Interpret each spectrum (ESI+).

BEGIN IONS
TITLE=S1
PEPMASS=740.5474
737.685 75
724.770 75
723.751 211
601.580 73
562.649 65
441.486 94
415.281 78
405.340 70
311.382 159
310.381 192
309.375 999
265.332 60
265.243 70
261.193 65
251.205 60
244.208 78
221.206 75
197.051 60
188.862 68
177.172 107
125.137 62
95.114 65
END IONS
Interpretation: Best ion formula, uncertain: C38H78NO12+. A better scan would help confirm this. Much of the strong signal is not assigned to this ion. RT 7.7 min.

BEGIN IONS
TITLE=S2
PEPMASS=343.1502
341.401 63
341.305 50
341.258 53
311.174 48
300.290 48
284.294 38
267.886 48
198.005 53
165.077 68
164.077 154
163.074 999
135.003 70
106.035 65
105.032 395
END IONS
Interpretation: [M+H]+ of C20H22O5; best candidate, uncertain: Di(propylene glycol) dibenzoate, CC(COCC(C)OC(=O)c1ccccc1)OC(=O)c1ccccc1. A better scan would help confirm this. RT 7.7 min.
Annotated peaks: 105.032: C7H5O+; 163.074: C10H11O2+
Ranked candidates for C20H22O5 [M+H]+: Di(propylene glycol) dibenzoate, CC(COCC(C)OC(=O)c1ccccc1)OC(=O)c1ccccc1: 0.58; 2-(2-benzoyloxypropoxy)propyl benzoate, CC(COC(=O)c1ccccc1)OCC(C)OC(=O)c1ccccc1: 0.07; 3-(3-benzoyloxypropoxy)propyl benzoate, O=C(OCCCOCCCOC(=O)c1ccccc1)c1ccccc1: 0.06; 2-(1-benzoyloxypropan-2-yloxy)propyl benzoate, CC(COC(=O)c1ccccc1)OC(C)COC(=O)c1ccccc1: 0.06; not listed: 0.23

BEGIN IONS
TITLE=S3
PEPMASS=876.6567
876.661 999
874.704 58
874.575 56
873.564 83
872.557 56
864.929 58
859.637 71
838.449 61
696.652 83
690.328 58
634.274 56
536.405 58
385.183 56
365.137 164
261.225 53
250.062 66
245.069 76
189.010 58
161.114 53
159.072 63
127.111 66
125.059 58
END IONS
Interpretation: Composition C44H94NO15+; not identified further. A better scan would help confirm this. RT 7.8 min.

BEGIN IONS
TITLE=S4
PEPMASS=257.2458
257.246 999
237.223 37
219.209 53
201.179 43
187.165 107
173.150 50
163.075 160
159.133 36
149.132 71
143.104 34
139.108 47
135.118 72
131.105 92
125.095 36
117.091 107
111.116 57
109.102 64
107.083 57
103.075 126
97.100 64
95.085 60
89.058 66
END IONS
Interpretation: Best ion formula, uncertain: C16H33O2+. A better scan would help confirm this. RT 7.6 min.
Annotated peaks: 95.085: C7H11+; 97.100: C7H13+; 103.075: C5H11O2+; 107.083: C8H11+; 109.102: C8H13+; 111.116: C8H15+; 117.091: C6H13O2+; 125.095: C8H13O+; 131.105: C7H15O2+; 135.118: C10H15+; 143.104: C8H15O2+; 257.246: C16H33O2+ (precursor)

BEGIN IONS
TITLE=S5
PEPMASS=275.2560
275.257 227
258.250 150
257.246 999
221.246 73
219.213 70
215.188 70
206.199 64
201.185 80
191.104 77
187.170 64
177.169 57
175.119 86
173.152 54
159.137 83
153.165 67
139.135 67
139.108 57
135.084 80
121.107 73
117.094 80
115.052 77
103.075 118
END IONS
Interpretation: C16H35O3+; most likely C16H34O3 as [M+H]+. No structure assigned. A better scan would help confirm this. RT 7.6 min.
Annotated peaks: 103.075: C5H11O2+; 159.137: C9H19O2+; 173.152: C10H21O2+; 187.170: C11H23O2+ (loss of C5H12O); 201.185: C12H25O2+ (loss of C4H10O); 257.246: C16H33O2+ (loss of H2O); 275.257: C16H35O3+ (precursor)

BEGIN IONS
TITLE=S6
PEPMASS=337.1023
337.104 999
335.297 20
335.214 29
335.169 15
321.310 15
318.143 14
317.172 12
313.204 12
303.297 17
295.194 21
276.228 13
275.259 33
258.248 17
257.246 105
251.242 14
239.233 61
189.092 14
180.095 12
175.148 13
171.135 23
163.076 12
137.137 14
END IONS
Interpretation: Best ion formula, uncertain: C18H18NaO5+. Another ion of the same compound would help confirm this. RT 7.6 min.

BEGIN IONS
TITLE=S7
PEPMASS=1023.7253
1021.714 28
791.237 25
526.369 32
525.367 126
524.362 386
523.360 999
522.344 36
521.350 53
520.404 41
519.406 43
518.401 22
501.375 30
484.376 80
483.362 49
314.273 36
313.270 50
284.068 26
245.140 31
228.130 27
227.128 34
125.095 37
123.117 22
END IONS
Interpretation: Best ion formula, uncertain: C56H104NaO14+. Much of the strong signal is not assigned to this ion. RT 7.8 min.

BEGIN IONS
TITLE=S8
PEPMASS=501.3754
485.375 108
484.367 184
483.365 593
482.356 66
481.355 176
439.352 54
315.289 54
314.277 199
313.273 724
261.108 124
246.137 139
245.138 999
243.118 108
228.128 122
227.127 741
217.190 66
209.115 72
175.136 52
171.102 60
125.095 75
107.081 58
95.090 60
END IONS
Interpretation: Best ion formula, uncertain: C28H53O7+. RT 7.8 min.
Annotated peaks: 125.095: C8H13O+; 171.102: C9H15O3+; 209.115: C12H17O3+; 227.127: C12H19O4+; 245.138: C12H21O5+; 313.273: C19H37O3+; 315.289: C19H39O3+; 483.365: C28H51O6+ (loss of H2O)

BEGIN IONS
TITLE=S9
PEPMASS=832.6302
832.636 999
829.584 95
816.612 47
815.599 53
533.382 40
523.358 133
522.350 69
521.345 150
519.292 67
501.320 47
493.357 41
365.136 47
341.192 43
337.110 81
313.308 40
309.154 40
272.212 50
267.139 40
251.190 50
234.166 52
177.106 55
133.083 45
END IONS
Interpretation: Composition C42H90NO14+; not identified further. A better scan would help confirm this. RT 7.8 min.

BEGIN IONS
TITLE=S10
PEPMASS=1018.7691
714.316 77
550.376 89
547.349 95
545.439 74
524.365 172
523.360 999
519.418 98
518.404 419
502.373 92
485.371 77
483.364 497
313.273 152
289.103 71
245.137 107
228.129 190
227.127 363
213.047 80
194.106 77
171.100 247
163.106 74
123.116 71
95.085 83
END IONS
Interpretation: Composition C56H108NO14+; not identified further. Another ion of the same compound would help confirm this. RT 7.8 min.
Annotated peaks: 95.085: C7H11+; 123.116: C9H15+; 171.100: C9H15O3+; 227.127: C12H19O4+; 245.137: C12H21O5+; 289.103: C16H17O5+; 313.273: C19H37O3+; 502.373: C27H52NO7+; 518.404: C28H56NO7+

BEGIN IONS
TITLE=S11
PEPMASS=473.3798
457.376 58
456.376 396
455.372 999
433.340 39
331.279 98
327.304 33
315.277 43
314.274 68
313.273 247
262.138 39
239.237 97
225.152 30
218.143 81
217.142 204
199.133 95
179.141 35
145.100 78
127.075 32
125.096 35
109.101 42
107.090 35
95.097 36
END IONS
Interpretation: Best ion formula, uncertain: C27H53O6+. RT 7.9 min.
Annotated peaks: 109.101: C8H13+; 145.100: C11H13+; 199.133: C11H19O3+; 217.142: C11H21O4+; 239.237: C16H31O+; 313.273: C19H37O3+; 331.279: C19H39O4+; 455.372: C27H51O5+ (loss of H2O)

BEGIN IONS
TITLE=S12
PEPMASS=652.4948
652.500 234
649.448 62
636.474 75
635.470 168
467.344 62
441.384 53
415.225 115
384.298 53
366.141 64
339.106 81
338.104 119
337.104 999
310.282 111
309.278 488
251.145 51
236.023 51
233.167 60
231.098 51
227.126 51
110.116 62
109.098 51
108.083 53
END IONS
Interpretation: Composition C34H70NO10+; not identified further. A better scan would help confirm this. RT 7.7 min.

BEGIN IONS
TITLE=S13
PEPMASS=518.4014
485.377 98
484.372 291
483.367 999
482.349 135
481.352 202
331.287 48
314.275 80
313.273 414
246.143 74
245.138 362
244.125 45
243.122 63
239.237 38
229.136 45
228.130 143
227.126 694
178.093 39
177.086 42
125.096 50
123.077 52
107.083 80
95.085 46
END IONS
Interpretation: Best ion formula, uncertain: C28H56NO7+. RT 7.8 min.
Annotated peaks: 95.085: C7H11+; 107.083: C8H11+; 125.096: C8H13O+; 227.126: C12H19O4+; 243.122: C12H19O5+; 245.138: C12H21O5+; 313.273: C19H37O3+; 483.367: C28H51O6+ (loss of H2O + NH3)

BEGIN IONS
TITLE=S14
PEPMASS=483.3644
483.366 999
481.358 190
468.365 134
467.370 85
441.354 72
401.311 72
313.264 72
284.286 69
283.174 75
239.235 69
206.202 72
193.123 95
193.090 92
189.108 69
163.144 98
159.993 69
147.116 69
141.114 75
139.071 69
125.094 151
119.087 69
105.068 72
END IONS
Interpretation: Composition C28H51O6+; not identified further. Possibly formed in the source. RT 7.8 min.

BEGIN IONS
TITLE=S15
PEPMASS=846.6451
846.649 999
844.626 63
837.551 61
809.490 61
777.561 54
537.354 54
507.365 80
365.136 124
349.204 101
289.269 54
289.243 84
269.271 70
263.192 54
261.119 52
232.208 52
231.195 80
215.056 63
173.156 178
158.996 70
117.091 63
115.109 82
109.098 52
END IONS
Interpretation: Best ion formula, uncertain: C43H92NO14+. A better scan would help confirm this. RT 7.7 min.

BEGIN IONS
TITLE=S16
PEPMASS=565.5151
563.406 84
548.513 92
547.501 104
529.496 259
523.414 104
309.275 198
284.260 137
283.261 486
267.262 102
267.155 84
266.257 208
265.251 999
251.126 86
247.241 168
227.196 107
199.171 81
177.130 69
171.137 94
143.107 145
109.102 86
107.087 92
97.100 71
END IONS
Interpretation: Best ion formula, uncertain: C36H69O4+. A better scan would help confirm this. RT 7.8 min.
Annotated peaks: 97.100: C7H13+; 109.102: C8H13+; 143.107: C8H15O2+; 171.137: C10H19O2+; 247.241: C18H31+; 265.251: C18H33O+; 283.261: C18H35O2+; 309.275: C20H37O2+; 529.496: C36H65O2+ (loss of 2 H2O); 547.501: C36H67O3+ (loss of H2O)

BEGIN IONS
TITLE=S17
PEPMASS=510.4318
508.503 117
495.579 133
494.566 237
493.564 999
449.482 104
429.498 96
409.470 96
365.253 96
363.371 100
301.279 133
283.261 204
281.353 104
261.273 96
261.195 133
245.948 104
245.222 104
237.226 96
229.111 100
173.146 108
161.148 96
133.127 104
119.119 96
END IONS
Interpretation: Best ion formula, uncertain: C27H60NO7+. A better scan would help confirm this. RT 7.7 min.

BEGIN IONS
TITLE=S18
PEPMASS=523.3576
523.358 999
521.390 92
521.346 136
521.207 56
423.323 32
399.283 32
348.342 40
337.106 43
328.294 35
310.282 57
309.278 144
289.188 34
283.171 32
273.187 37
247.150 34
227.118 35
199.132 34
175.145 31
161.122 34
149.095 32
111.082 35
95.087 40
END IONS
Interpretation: Composition C28H52NaO7+; not identified further. Another ion of the same compound would help confirm this. RT 7.8 min.

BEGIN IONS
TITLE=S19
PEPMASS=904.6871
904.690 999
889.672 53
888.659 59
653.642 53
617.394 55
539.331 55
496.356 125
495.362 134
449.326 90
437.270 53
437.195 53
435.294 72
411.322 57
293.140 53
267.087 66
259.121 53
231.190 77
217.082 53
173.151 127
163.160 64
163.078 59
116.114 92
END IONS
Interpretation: Best ion formula, uncertain: C46H98NO15+. Another ion of the same compound would help confirm this. RT 7.9 min.
Annotated peaks: 173.151: C10H21O2+; 267.087: C13H15O6+; 411.322: C28H43O2+; 435.294: C22H43O8+; 449.326: C27H45O5+; 888.659: C45H94NO15+ (loss of CH4); 904.690: C46H98NO15+ (precursor)

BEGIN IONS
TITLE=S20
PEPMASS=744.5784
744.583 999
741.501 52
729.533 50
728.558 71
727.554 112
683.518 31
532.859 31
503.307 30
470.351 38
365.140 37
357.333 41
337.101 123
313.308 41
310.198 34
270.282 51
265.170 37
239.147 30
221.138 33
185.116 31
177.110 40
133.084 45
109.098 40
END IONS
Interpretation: Best ion formula, uncertain: C38H82NO12+. A better scan would help confirm this. RT 7.9 min.

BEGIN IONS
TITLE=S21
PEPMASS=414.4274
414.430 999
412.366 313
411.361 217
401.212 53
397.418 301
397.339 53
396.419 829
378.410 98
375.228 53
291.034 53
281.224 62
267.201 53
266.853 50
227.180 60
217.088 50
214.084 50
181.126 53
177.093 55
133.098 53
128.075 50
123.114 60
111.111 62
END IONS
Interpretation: Best ion formula, uncertain: C26H56NO2+. A better scan would help confirm this. RT 7.7 min.
Annotated peaks: 378.410: C26H52N+ (loss of 2 H2O); 396.419: C26H54NO+ (loss of H2O); 414.430: C26H56NO2+ (precursor)

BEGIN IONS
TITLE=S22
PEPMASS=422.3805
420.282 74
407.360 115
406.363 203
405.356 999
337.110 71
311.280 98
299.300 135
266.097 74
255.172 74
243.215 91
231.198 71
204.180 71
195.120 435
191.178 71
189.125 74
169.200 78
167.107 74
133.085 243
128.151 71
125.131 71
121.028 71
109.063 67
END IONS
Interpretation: Best ion formula, uncertain: C23H52NO5+. A better scan would help confirm this. RT 7.7 min.
Annotated peaks: 109.063: C7H9O+; 125.131: C9H17+; 167.107: C10H15O2+; 191.178: C14H23+; 195.120: C8H19O5+; 405.356: C23H49O5+ (loss of NH3)
Ranked candidates for C23H48O5 [M+NH4]+: 2-[2-[2-(2-pentadecoxyethoxy)ethoxy]ethoxy]ethanol, CCCCCCCCCCCCCCCOCCOCCOCCOCCO: 0.24; not listed: 0.76

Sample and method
Species: Homo sapiens
Acquired on: maXis
Material: skin swab
Title: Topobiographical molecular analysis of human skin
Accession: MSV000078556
